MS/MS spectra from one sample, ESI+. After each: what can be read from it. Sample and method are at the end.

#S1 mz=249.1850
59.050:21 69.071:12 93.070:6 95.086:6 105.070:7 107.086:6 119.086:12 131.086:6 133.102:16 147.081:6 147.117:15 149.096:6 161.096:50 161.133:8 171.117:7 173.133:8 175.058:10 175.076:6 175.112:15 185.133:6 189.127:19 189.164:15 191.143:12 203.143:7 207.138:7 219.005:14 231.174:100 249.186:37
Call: C16H25O2+; most likely C16H24O2 as [M+H]+. No structure assigned. tR 503 s.
Peak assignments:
- m/z 59.050 C3H7O+
- m/z 69.071 C5H9+
- m/z 93.070 C7H9+
- m/z 95.086 C7H11+
- m/z 105.070 C8H9+
- m/z 107.086 C8H11+
- m/z 119.086 C9H11+
- m/z 131.086 C10H11+
- m/z 133.102 C10H13+
- m/z 147.081 C10H11O+
- m/z 147.117 C11H15+
- m/z 149.096 C10H13O+
- m/z 161.096 C11H13O+
- m/z 161.133 C12H17+
- m/z 171.117 C13H15+
- m/z 173.133 C13H17+
- m/z 175.112 C12H15O+
- m/z 185.133 C14H17+
- m/z 189.127 C13H17O+
- m/z 189.164 C14H21+
- m/z 191.143 C13H19O+
- m/z 203.143 C14H19O+
- m/z 231.174 C16H23O+
- m/z 249.186 C16H25O2+ precursor

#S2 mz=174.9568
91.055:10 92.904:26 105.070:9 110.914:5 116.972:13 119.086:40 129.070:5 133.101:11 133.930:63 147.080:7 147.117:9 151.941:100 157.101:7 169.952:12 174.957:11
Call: Reads as inorganic or metal-containing ion. tR 503 s.

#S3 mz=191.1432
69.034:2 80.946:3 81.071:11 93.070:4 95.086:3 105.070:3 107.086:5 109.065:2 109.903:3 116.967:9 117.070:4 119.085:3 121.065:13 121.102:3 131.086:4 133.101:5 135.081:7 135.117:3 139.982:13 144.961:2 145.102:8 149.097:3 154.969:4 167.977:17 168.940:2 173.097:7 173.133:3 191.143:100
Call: Ion formula C13H19O+; adduct and structure open. tR 508 s.
Peak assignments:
- m/z 69.034 C4H5O+
- m/z 81.071 C6H9+
- m/z 93.070 C7H9+
- m/z 95.086 C7H11+
- m/z 105.070 C8H9+
- m/z 107.086 C8H11+
- m/z 109.065 C7H9O+
- m/z 117.070 C9H9+
- m/z 119.085 C9H11+
- m/z 121.065 C8H9O+
- m/z 121.102 C9H13+
- m/z 131.086 C10H11+
- m/z 133.101 C10H13+
- m/z 135.081 C9H11O+
- m/z 135.117 C10H15+
- m/z 145.102 C11H13+
- m/z 149.097 C10H13O+
- m/z 173.133 C13H17+
- m/z 191.143 C13H19O+ precursor

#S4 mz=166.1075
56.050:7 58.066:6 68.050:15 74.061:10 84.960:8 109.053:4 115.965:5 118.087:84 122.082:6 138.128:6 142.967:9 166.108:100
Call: C6H16NO4+; most likely C6H15NO4 as [M+H]+. No structure assigned. tR 511 s.
Possible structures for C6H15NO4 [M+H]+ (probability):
- 47% 2-hydroxy-N,N-bis(2-hydroxyethyl)ethanamine oxide, [O-][N+](CCO)(CCO)CCO
- 53% something else
Peak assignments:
- m/z 56.050 C3H6N+
- m/z 58.066 C3H8N+
- m/z 68.050 C4H6N+
- m/z 74.061 C3H8NO+
- m/z 118.087 C5H12NO2+
- m/z 122.082 C4H12NO3+
- m/z 166.108 C6H16NO4+ precursor

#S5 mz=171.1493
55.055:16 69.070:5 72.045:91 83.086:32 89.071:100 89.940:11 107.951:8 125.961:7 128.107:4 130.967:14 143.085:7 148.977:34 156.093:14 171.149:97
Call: C9H19N2O+; most likely C9H18N2O as [M+H]+. No structure assigned. tR 511 s.
Possible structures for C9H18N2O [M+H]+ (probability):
- 49% 3-Cyclohexyl-1,1-dimethylurea, CN(C)C(=O)NC1CCCCC1
- 51% something else
Peak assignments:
- m/z 55.055 C4H7+
- m/z 69.070 C5H9+
- m/z 72.045 C3H6NO+
- m/z 83.086 C6H11+
- m/z 89.071 C3H9N2O+
- m/z 128.107 C7H14NO+
- m/z 171.149 C9H19N2O+ precursor

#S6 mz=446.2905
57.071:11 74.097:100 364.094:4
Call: Best ion formula, uncertain: C26H40NO5+. This ion alone may not settle the call. tR 512 s.
Peak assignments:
- m/z 57.071 C4H9+
- m/z 74.097 C4H12N+

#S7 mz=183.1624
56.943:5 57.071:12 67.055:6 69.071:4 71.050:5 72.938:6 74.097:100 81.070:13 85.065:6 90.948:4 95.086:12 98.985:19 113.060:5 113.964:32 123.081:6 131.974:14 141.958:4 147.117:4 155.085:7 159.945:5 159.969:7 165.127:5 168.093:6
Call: Small ions: 74.097 C4H12N+. No formula scored well. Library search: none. tR 512 s.

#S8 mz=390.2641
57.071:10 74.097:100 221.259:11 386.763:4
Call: Best ion formula, uncertain: C23H36NO4+. tR 512 s.
Peak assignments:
- m/z 57.071 C4H9+
- m/z 74.097 C4H12N+

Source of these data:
Source given for the study: environmental samples
Instrument: Q Exactive HF
Preparation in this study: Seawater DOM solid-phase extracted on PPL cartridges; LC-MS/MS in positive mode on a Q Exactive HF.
Material: seawater dissolved organic matter
Setting: incubation experiment E1
Method: LC-MS/MS positive mode, Q Exactive HF
Extract: PPL solid-phase extraction
Study: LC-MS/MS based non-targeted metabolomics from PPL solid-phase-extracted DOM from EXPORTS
